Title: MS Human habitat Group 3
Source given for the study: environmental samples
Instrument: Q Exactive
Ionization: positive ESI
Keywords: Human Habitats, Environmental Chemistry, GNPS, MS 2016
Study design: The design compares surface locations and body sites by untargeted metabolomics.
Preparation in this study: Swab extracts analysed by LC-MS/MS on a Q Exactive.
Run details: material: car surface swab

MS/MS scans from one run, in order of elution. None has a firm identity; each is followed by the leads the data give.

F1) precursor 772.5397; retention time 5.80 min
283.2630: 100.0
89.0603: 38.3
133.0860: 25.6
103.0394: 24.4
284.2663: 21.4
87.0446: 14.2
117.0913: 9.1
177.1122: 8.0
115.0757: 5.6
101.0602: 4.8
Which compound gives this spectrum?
Tentatively CCCCCCCCCCCCCCCC(=O)OCCOCCOCCOCCOCCOCCOCCOCCOCCOCCOCC(=O)O or a related isomer (C38H74O14, [M+NH4]+). Class: Carboxylic acids and derivatives. Confidence 0.69.
Structure candidates for C38H74O14 [M+NH4]+, most likely first: 0.69 CCCCCCCCCCCCCCCC(=O)OCCOCCOCCOCCOCCOCCOCCOCCOCCOCCOCC(=O)O | 0.31 none of these
Fragment ions: m/z 283.2630 C18H35O2+ | m/z 117.0913 C6H13O2+ | m/z 115.0757 C6H11O2+ | m/z 103.0394 C4H7O3+ | m/z 101.0602 C5H9O2+ | m/z 89.0603 C4H9O2+ | m/z 87.0446 C4H7O2+

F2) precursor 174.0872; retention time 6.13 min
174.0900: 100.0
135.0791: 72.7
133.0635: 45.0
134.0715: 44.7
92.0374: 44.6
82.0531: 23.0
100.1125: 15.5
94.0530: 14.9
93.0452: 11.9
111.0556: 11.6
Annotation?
Small ions: 111.0556 C5H7N2O+.

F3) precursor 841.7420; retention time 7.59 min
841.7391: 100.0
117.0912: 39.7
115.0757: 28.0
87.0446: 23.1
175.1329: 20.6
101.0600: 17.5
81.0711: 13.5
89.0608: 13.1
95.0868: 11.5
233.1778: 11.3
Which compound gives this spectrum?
Small ions: 115.0757 C6H11O2+, 101.0600 C5H9O2+, 87.0446 C4H7O2+.

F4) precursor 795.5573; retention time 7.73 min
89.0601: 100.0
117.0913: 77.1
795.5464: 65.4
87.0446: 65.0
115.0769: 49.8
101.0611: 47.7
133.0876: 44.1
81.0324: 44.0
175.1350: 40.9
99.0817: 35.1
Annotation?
Small ions: 117.0913 C6H13O2+, 89.0601 C4H9O2+, 87.0446 C4H7O2+.
